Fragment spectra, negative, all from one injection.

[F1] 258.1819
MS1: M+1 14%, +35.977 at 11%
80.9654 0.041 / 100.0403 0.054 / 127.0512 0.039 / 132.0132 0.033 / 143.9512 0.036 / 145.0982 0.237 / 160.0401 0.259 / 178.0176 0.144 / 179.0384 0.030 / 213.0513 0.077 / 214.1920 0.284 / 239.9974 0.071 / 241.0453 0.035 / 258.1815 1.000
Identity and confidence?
Neutral losses: CO2 to 214.1920. No confident formula. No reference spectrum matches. It comes off at 0.9 min. Energy setting: 30.

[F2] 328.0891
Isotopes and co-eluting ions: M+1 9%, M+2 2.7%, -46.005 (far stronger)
80.9651 0.114 / 96.9600 0.298 / 104.1419 0.077 / 112.9370 0.169 / 134.0467 0.143 <C5H4N5- loss of C6H10O7> / 141.0669 0.139 <C6H9N2O2- loss of C5H5N3O5> / 150.0418 0.824 <C5H4N5O- loss of C6H10O6> / 171.0775 0.149 <C7H11N2O3- loss of C4H3N3O4> / 203.0482 0.109 / 215.0676 0.118 <C8H11N2O5- loss of C3H3N3O2> / 238.0028 0.156 / 248.0222 0.099 / 249.0548 0.365 / 282.0836 1.000 <C10H12N5O5- loss of CH2O2>
Identity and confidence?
Best ion formula, uncertain: C11H14N5O7-. (p = 0.60). It comes off at 1.0 min. Energy setting: 30.

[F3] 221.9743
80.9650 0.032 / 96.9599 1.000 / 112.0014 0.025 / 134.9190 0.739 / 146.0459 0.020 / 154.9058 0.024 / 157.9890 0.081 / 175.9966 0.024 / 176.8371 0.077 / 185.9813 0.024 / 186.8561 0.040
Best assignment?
Reads as inorganic or metal-containing ion. (p = 0.80). It comes off at 0.8 min. Energy setting: 30.

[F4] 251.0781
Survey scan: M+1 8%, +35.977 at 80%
80.9649 0.035 / 96.9600 0.017 / 111.0198 0.024 / 124.0071 0.044 / 126.0025 0.024 / 135.0310 0.685 <C5H3N4O- loss of C5H8O3> / 161.0465 0.056 <C7H5N4O- loss of C3H6O3> / 170.0454 0.016 / 192.9925 0.080 / 223.9989 0.020 / 251.0781 1.000 <precursor>
What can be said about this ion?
Tentatively Deoxyinosine, O=c1[nH]cnc2c1ncn2C1CC(O)C(CO)O1 or a related isomer (C10H12N4O4, [M-H]-). Likely class: Purine nucleosides. (p = 0.52). It comes off at 0.7 min. Energy setting: 30.
Structure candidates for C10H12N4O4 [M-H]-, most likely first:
  Deoxyinosine, O=c1[nH]cnc2c1ncn2C1CC(O)C(CO)O1 (0.47)
  1-[4-hydroxy-5-(hydroxymethyl)oxolan-2-yl]-7H-purin-6-one, O=c1c2[nH]cnc2ncn1C1CC(O)C(CO)O1 (0.03)
  other (0.50)

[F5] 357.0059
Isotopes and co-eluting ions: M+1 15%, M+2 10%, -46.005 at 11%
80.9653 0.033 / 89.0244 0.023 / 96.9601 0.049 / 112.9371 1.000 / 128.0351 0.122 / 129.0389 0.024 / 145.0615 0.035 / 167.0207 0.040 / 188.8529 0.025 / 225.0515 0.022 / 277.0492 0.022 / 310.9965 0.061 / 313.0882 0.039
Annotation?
Reads as inorganic or metal-containing ion. (p = 0.80). It comes off at 1.0 min. Energy setting: 30.

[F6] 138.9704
59.0138 0.506 <C2H3O2- loss of SO3> / 94.9171 0.052 / 94.9805 0.032 / 96.9600 1.000 <HO4S- loss of C2H2O> / 111.0085 0.022 / 138.9704 0.607 <precursor>
Identity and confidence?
C2H3O5S-; most likely C2H4O5S as [M-H]-. No structure assigned. (p = 0.88). It comes off at 0.9 min. Energy setting: 30.
Structure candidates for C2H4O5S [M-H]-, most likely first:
  acetoxysulfonic acid, CC(=O)OS(=O)(=O)O (0.11)
  other (0.89)

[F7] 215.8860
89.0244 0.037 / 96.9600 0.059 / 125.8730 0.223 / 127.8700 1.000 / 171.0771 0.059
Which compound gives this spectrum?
Reads as inorganic or metal-containing ion. This scan alone may not settle the call. (p = 0.78) The spectrum may be mixed. It comes off at 0.8 min. Energy setting: 30.

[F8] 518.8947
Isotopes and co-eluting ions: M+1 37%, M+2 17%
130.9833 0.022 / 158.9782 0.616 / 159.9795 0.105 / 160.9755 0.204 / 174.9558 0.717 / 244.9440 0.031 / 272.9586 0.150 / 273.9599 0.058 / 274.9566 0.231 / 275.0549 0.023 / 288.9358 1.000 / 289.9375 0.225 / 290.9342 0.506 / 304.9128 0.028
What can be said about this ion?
Reads as inorganic or metal-containing ion. (p = 0.80). It comes off at 0.5 min. Energy setting: 30.

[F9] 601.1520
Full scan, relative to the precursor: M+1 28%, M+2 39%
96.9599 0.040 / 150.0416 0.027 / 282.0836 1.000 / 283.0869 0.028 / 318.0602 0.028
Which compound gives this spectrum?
Best ion formula, uncertain: C20H26ClN10O10-. This ion alone may not settle the call. (p = 0.86). It comes off at 1.0 min. Energy setting: 30.

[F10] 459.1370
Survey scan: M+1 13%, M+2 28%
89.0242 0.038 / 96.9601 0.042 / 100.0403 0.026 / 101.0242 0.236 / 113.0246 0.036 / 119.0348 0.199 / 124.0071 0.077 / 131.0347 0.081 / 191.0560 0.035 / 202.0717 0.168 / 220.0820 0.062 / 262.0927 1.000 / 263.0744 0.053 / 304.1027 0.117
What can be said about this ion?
Formula candidates: C18H27N4O6S2- 0.40. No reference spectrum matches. It comes off at 0.7 min. Energy setting: 30.

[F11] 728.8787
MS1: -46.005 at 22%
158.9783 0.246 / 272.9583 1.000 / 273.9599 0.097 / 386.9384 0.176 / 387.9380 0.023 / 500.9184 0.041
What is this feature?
No confident formula. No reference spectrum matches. It comes off at 0.5 min. Energy setting: 30.

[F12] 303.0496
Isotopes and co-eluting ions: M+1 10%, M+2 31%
135.0310 0.130 <C5H3N4O- loss of C5H9ClO4> / 266.0898 0.028 / 267.0722 1.000 <C10H11N4O5- loss of HCl>
What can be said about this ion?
[M+Cl]- of C10H12N4O5, probably Inosine, O=c1nc[nH]c2c1ncn2C1OC(CO)C(O)C1O. (p = 0.76). It comes off at 0.7 min. Energy setting: 30.
Structure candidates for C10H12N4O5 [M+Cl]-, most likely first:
  Inosine, O=c1nc[nH]c2c1ncn2C1OC(CO)C(O)C1O (0.76)
  other (0.24)

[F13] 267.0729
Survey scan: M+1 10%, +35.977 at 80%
113.0243 0.020 / 135.0309 0.955 <C5H3N4O- loss of C5H8O4> / 150.0418 0.020 / 267.0723 1.000 <precursor>
Which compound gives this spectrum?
[M-H]- of C10H12N4O5, probably Inosine, O=c1nc[nH]c2c1ncn2C1OC(CO)C(O)C1O. Likely class: Purine nucleosides. (p = 0.80). It comes off at 0.7 min. Energy setting: 30.
Structure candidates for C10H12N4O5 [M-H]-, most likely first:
  Inosine, O=c1nc[nH]c2c1ncn2C1OC(CO)C(O)C1O (0.80)
  Allopurinol riboside, OCC1OC(n2ncc3c(O)ncnc32)C(O)C1O (0.10)
  other (0.10)

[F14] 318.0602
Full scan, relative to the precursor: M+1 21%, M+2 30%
150.0418 0.455 <C5H4N5O- loss of C5H9ClO4> / 256.0936 0.032 / 282.0836 1.000 <C10H12N5O5- loss of HCl>
Annotation?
[M+Cl]- of C10H13N5O5, probably Guanosine, Nc1nc2c(ncn2C2OC(CO)C(O)C2O)c(=O)[nH]1. Likely class: Purine nucleosides. (p = 0.71). It comes off at 0.7 min. Energy setting: 30.
Structure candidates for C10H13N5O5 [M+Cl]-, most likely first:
  Guanosine, Nc1nc2c(ncn2C2OC(CO)C(O)C2O)c(=O)[nH]1 (0.71)
  9-pentofuranosyl-9H-purin-6-amine 1-oxide, N=c1c2ncn(C3OC(CO)C(O)C3O)c2ncn1O (0.05)
  Crotonoside, Nc1nc(O)nc2c1ncn2C1OC(CO)C(O)C1O (0.04)
  other (0.20)

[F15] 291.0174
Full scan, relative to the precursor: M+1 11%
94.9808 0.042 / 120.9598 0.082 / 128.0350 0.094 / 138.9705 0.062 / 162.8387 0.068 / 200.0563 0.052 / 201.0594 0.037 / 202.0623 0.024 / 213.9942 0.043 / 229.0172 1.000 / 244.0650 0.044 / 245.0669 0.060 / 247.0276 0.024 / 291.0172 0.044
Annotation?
Formula candidates: C10H11O8S- 0.64. Top candidate: [M-H]- of C10H12O8S. Assuming C10H11O8S-: fragments: 229.0172 C9H9O5S-, 138.9705 C2H3O5S-, 120.9598 C2HO4S-, 94.9808 CH3O3S-. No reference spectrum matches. It comes off at 1.0 min. Energy setting: 30.

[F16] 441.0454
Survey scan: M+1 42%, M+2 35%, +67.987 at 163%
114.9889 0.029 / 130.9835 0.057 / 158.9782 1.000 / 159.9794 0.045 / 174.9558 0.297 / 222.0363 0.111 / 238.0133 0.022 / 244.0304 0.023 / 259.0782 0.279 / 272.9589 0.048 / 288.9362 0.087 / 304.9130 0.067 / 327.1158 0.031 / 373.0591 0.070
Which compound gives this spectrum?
Reads as inorganic or metal-containing ion. (p = 0.80). It comes off at 0.6 min. Energy setting: 30.

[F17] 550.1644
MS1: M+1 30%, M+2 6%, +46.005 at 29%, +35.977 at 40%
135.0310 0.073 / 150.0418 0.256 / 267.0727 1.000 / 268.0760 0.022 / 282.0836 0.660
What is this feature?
No confident formula. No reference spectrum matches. It comes off at 1.0 min. Energy setting: 30.

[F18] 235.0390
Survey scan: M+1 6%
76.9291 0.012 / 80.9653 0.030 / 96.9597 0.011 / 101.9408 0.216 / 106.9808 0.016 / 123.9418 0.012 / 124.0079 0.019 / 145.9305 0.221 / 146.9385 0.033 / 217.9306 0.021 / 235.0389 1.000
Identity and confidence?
Reads as inorganic or metal-containing ion. (p = 0.80). It comes off at 0.9 min. Energy setting: 30.

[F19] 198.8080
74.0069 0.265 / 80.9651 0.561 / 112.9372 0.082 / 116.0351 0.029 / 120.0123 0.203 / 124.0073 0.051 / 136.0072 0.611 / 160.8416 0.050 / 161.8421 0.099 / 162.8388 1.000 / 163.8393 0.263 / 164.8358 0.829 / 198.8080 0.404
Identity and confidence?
Reads as inorganic or metal-containing ion. (p = 0.80). It comes off at 0.7 min. Energy setting: 30.

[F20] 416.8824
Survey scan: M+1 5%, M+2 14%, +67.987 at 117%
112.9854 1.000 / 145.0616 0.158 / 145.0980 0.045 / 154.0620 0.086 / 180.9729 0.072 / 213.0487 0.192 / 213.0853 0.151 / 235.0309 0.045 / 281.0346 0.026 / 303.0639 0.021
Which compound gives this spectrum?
Reads as inorganic or metal-containing ion. (p = 0.80). It comes off at 0.6 min. Energy setting: 30.

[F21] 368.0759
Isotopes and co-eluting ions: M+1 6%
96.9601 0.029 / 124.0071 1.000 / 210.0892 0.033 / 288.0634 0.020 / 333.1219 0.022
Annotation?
No confident formula. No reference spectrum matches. It comes off at 1.0 min. Energy setting: 30.

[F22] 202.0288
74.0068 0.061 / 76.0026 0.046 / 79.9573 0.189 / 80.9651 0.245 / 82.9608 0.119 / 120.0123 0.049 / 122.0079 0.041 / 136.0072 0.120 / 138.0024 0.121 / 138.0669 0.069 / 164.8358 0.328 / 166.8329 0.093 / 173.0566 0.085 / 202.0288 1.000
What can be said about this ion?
No confident formula. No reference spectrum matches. The spectrum may be mixed. It comes off at 0.7 min. Energy setting: 30.

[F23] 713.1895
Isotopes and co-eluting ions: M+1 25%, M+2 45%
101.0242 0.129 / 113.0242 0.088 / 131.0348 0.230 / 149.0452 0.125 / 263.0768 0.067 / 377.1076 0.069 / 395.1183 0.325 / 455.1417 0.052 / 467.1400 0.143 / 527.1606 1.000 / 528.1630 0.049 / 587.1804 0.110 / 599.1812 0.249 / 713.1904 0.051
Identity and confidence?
Formula candidates: C38H34ClN2O10- 0.13. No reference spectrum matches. It comes off at 0.7 min. Energy setting: 30.

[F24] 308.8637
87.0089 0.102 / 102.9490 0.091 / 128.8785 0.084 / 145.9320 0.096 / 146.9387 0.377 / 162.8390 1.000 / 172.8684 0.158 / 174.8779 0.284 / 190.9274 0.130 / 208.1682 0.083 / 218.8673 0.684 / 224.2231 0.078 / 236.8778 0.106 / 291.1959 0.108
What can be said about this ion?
Reads as inorganic or metal-containing ion. (p = 0.65) The spectrum may be mixed. It comes off at 0.2 min. Energy setting: 30.

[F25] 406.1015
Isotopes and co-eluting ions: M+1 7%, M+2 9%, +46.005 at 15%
96.9600 0.062 <HO4S-> / 124.0071 1.000 <C2H6NO3S->
Identity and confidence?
Best ion formula, uncertain: C12H24NO12S-. (p = 0.54). It comes off at 0.7 min. Energy setting: 30.
Structure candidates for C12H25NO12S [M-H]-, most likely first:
  O=S(=O)(O)OC(C(O)CN1CC(O)C(O)C1CO)C(O)C(O)C(O)CO (0.37)
  other (0.63)

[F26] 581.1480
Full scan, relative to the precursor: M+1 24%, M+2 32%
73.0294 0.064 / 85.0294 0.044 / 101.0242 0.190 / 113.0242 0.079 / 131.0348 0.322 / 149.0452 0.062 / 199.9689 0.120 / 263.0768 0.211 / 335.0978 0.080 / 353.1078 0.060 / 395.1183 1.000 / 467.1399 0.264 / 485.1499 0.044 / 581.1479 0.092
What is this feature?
No confident formula. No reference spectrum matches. It comes off at 0.7 min. Energy setting: 30.

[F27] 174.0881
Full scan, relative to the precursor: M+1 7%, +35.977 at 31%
131.0823 1.000 <C5H11N2O2- loss of HNCO> / 174.0883 0.025 <precursor>
Best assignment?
C6H12N3O3-; most likely C6H13N3O3 as [M-H]-. No structure assigned. Likely class: Carboxylic acids and derivatives. This scan alone may not settle the call. (p = 0.92). It comes off at 0.6 min. Energy setting: 30.
Structure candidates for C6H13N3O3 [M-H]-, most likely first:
  Citrulline, NC(=O)NCCCC(N)C(=O)O (0.32)
  5-amino-2-(carbamoylamino)pentanoic acid, NCCCC(NC(N)=O)C(=O)O (0.04)
  other (0.64)

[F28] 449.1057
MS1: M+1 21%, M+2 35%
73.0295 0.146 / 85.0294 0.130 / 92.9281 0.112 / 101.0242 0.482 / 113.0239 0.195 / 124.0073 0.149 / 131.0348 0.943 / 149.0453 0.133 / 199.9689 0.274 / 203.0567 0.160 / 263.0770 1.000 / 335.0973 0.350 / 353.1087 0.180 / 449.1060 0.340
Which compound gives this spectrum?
No confident formula. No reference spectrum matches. It comes off at 0.6 min. Energy setting: 30.

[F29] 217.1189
74.0247 0.122 <C2H4NO2- loss of C7H13NO2> / 88.0404 0.252 <C3H6NO2- loss of C6H11NO2> / 89.0243 0.098 <C3H5O3- loss of C6H12N2O> / 96.9599 0.414 / 127.8704 0.077 / 128.0351 0.556 <C5H6NO3- loss of C4H11NO> / 129.1031 0.234 <C6H13N2O- loss of C3H4O3> / 136.0074 0.127 / 155.0819 0.113 <C7H11N2O2- loss of C2H6O2> / 173.0929 1.000 <C7H13N2O3- loss of C2H4O> / 181.0711 0.078 / 187.1085 0.239 <C8H15N2O3- loss of CH2O> / 199.0717 0.112 / 217.1187 0.251 <precursor>
Which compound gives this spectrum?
C9H17N2O4-; most likely C9H18N2O4 as [M-H]-. No structure assigned. Likely class: Carboxylic acids and derivatives. (p = 0.80) The spectrum may be mixed. It comes off at 0.7 min. Energy setting: 30.
Structure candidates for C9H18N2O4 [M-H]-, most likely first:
  valylthreonine, CC(C)C(N)C(=O)NC(C(=O)O)C(C)O (0.31)
  other (0.69)

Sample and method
Organism: Mus musculus
Mass spectrometer: Thermo Orbitrap Exploris 120
Study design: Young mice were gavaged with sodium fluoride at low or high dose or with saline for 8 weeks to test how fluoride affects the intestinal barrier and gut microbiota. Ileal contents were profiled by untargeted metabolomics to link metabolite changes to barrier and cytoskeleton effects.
Material: ileal contents
Strain: C57BL/6J
Dose: 0 mg/kg
Treatment: saline control (gavage)
Extract: 80% methanol-water
Time: 8 weeks
Project: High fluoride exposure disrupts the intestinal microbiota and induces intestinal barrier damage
